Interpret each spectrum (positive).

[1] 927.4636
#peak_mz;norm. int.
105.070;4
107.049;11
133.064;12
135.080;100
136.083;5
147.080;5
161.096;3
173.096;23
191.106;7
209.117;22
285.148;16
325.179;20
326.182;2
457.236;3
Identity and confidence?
Tentative composition C57H67O11+. Retention time: 7.7 min.
Peak assignments: 325.179 C21H25O3+; 285.148 C18H21O3+; 209.117 C12H17O3+; 191.106 C12H15O2+; 173.096 C12H13O+; 147.080 C10H11O+; 135.080 C9H11O+; 133.064 C9H9O+; 107.049 C7H7O+

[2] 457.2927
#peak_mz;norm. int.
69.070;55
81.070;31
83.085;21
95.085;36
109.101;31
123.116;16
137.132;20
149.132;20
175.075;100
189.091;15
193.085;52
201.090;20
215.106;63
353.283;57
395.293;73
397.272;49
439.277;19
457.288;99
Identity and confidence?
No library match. Tentative formulas, best first: C28H41O5+ (score 0.77, explains 93%). If C28H41O5+: main product ions: 397.272 C26H37O3+, 395.293 C27H39O2+, 353.283 C25H37O+, 215.106 C14H15O2+, 201.090 C13H13O2+, 193.085 C11H13O3+, 189.091 C12H13O2+, 175.075 C11H11O2+, 149.132 C11H17+, 137.132 C10H17+, 123.116 C9H15+, 109.101 C8H13+, 95.085 C7H11+, 83.085 C6H11+, 81.070 C6H9+, 69.070 C5H9+. Neutral losses: C2H4O2 to 397.272. Retention time: 7.7 min.

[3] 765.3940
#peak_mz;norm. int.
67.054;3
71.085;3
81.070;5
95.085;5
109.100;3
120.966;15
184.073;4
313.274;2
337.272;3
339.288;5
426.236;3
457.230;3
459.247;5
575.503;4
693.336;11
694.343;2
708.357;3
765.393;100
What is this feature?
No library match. No confident formula. By mass alone: 109.100 C8H13+, 95.085 C7H11+, 81.070 C6H9+, 71.085 C5H11+, 67.054 C5H7+. Retention time: 7.7 min.

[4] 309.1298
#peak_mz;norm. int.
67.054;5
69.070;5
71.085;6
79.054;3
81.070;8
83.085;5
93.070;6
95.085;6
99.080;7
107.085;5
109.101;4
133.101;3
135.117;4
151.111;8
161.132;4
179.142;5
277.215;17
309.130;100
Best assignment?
Tentative composition C14H22NaO6+. A better scan would help confirm this. Retention time: 7.8 min.
Peak assignments: 309.130 C14H22NaO6+ (precursor); 179.142 C12H19O+; 161.132 C12H17+; 151.111 C10H15O+; 135.117 C10H15+; 133.101 C10H13+; 109.101 C8H13+; 107.085 C8H11+; 99.080 C6H11O+; 95.085 C7H11+; 93.070 C7H9+; 83.085 C6H11+; 81.070 C6H9+; 79.054 C6H7+; 71.085 C5H11+; 69.070 C5H9+; 67.054 C5H7+

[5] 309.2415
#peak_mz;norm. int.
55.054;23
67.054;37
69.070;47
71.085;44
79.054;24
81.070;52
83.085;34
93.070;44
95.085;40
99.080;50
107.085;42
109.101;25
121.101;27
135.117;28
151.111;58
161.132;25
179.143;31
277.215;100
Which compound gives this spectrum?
Probably FA 18:3;O methyl ester, C19H32O3, as [M+H]+. Retention time: 7.8 min.
Peak assignments: 277.215 C18H29O2+; 179.143 C12H19O+; 161.132 C12H17+; 151.111 C10H15O+; 135.117 C10H15+; 109.101 C8H13+; 107.085 C8H11+; 99.080 C6H11O+; 95.085 C7H11+; 93.070 C7H9+; 83.085 C6H11+; 81.070 C6H9+; 79.054 C6H7+; 71.085 C5H11+; 69.070 C5H9+; 67.054 C5H7+; 55.054 C4H7+

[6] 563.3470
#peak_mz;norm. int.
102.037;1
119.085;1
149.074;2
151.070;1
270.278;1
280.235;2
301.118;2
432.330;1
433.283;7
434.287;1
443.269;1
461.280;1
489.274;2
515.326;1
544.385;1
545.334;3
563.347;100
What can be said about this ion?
Likely formula C29H52N2O5S ([M+Na]+, ion C29H52N2NaO5S+). Retention time: 7.8 min.
Structure candidates for C29H52N2O5S [M+Na]+, most likely first: CCCCCC=CCC=CCCCCCCCC(=O)SCCNC(=O)CCNC(=O)C(O)C(C)(C)CO (in silico) (21%); not listed (79%)
Peak assignments: 563.347 C29H52N2NaO5S+ (precursor); 515.326 C28H48N2NaO3S+; 489.274 C25H42N2NaO4S+; 443.269 C24H40N2NaO2S+; 432.330 C27H46NOS+; 270.278 C17H36NO+; 149.074 C5H13N2OS+; 119.085 C9H11+; 102.037 C4H8NS+

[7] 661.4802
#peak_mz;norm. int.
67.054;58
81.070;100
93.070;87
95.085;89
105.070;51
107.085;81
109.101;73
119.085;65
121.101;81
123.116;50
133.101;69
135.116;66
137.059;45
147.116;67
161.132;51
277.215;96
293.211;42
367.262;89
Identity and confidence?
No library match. Tentative formulas, best first: C43H65O5+ (score 0.74, explains 100%). Top candidate: [M+H]+ of C43H64O5. If C43H65O5+: fragment formulas: 367.262 C25H35O2+, 293.211 C18H29O3+, 277.215 C18H29O2+, 161.132 C12H17+, 147.116 C11H15+, 137.059 C8H9O2+, 135.116 C10H15+, 133.101 C10H13+, 123.116 C9H15+, 119.085 C9H11+, 109.101 C8H13+, 107.085 C8H11+, 105.070 C8H9+, 95.085 C7H11+, 93.070 C7H9+, 81.070 C6H9+, 67.054 C5H7+. Retention time: 7.8 min.

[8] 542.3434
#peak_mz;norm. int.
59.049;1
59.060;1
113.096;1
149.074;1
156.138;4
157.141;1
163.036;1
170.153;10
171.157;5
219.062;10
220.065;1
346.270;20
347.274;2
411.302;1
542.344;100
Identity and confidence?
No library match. No confident formula. By mass alone: 170.153 C10H20NO+, 156.138 C9H18NO+. Retention time: 7.8 min.

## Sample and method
Sample origin: Alternaria
Instrument: Q Exactive
Study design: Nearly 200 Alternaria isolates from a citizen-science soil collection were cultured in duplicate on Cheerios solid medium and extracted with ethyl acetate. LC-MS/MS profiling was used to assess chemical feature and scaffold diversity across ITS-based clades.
Extract: ethyl acetate
Material: fungal culture extract
Method: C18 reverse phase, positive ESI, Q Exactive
Time: 3 weeks
Title: Chemical and Genetic Fungal Diversity
